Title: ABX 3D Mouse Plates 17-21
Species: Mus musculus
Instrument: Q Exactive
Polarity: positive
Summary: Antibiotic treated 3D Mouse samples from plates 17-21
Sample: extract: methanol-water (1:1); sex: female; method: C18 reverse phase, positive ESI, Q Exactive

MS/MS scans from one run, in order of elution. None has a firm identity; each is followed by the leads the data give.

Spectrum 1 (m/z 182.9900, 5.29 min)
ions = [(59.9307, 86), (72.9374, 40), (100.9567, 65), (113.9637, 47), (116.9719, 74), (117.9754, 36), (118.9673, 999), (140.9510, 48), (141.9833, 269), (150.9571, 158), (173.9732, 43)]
Reads as inorganic or metal-containing ion.

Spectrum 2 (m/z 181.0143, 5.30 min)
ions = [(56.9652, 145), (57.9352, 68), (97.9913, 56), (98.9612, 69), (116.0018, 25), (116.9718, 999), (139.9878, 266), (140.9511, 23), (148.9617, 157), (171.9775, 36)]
Reads as inorganic or metal-containing ion.

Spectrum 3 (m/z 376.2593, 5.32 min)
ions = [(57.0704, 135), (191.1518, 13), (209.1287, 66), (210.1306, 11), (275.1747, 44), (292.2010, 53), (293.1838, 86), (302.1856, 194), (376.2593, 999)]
[M+H]+ of C21H33N3O3, probably CC(C)(C)C(=O)Nc1cc(NC(=O)C(C)(C)C)cc(NC(=O)C(C)(C)C)c1.
Chance of each structure for C21H33N3O3 [M+H]+: CC(C)(C)C(=O)Nc1cc(NC(=O)C(C)(C)C)cc(NC(=O)C(C)(C)C)c1, p=0.75; not listed, p=0.25
Peaks: 376.2593 = precursor; 302.1856 = C17H24N3O2+; 292.2010 = C16H26N3O2+ (*Nc1cc(NC(=O)C(C)(C)C)cc(NC(=O)C(C)(C)C)c1); 275.1747 = C16H23N2O2+ (*c1cc(NC(=O)C(C)(C)C)cc(NC(=O)C(C)(C)C)c1); 209.1287 = C11H17N2O2+; 57.0704 = C4H9+ (*C(C)(C)C)

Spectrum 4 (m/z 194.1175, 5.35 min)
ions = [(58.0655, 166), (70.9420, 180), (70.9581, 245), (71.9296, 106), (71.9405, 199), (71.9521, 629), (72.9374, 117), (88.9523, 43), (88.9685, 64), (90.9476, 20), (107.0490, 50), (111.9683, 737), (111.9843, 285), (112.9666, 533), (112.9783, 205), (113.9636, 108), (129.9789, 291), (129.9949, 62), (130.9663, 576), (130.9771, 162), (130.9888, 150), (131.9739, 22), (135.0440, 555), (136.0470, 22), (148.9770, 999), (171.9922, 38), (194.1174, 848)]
Composition C11H16NO2+; not identified further. Some main peaks are unassigned, so the spectrum may be mixed.

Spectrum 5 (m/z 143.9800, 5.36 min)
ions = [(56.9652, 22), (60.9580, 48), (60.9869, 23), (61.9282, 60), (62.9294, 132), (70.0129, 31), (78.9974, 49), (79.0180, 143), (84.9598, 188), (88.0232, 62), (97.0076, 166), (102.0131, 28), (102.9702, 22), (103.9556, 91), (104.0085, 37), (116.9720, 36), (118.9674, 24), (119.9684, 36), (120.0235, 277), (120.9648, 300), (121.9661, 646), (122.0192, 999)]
Reads as inorganic or metal-containing ion.

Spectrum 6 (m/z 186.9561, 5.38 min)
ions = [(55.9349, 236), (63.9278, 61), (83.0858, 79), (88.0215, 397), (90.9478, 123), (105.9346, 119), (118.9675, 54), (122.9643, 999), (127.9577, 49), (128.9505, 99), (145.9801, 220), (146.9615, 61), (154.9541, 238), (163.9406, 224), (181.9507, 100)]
Reads as inorganic or metal-containing ion.

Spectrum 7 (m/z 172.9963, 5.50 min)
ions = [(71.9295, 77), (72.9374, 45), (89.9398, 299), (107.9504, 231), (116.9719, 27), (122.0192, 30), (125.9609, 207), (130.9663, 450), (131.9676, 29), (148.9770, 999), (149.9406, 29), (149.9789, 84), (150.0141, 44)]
Reads as inorganic or metal-containing ion.

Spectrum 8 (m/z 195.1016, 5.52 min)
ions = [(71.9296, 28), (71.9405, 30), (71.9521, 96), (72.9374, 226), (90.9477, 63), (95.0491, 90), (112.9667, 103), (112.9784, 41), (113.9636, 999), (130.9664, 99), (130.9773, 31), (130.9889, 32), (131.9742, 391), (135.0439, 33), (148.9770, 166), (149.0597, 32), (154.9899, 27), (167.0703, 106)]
Likely formula C11H14O3 ([M+H]+, ion C11H15O3+). Some main peaks are unassigned, so the spectrum may be mixed.

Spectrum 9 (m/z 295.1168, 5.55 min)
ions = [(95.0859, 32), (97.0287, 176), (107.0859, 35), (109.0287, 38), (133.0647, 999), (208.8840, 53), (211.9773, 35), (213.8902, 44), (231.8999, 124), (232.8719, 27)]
Tentative composition C15H19O6+.
Peaks: 133.0647 = C9H9O+; 97.0287 = C5H5O2+

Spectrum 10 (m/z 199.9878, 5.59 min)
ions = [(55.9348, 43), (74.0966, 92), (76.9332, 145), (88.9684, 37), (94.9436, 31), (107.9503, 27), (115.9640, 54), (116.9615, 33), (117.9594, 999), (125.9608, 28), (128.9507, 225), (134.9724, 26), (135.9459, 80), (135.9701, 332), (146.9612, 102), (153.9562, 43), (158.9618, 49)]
Reads as inorganic or metal-containing ion.

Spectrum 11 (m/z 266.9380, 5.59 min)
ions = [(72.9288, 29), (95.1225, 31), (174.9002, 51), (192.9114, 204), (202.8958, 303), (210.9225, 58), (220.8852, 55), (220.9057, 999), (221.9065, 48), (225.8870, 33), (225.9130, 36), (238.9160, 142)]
Reads as inorganic or metal-containing ion.

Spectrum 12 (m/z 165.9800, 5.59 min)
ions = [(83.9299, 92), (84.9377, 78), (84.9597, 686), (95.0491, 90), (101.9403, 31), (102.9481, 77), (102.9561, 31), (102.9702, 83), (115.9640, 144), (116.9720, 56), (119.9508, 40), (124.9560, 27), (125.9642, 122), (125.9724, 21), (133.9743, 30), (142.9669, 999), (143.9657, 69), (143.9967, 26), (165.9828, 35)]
Reads as inorganic or metal-containing ion.

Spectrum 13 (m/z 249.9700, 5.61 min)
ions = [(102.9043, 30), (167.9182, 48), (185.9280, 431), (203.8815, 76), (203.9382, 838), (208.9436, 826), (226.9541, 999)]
Reads as inorganic or metal-containing ion.

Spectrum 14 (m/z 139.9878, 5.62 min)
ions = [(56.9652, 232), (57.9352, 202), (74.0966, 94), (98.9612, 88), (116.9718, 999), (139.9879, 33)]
Reads as inorganic or metal-containing ion. This scan alone may not settle the call.

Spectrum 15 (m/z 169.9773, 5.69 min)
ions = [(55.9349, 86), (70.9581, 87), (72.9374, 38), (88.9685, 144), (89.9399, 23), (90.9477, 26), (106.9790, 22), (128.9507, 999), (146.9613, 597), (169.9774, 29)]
Reads as inorganic or metal-containing ion.

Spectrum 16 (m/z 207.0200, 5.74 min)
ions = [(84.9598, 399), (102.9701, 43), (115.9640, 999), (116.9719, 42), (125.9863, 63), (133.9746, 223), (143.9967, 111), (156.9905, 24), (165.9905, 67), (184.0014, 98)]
Reads as inorganic or metal-containing ion.
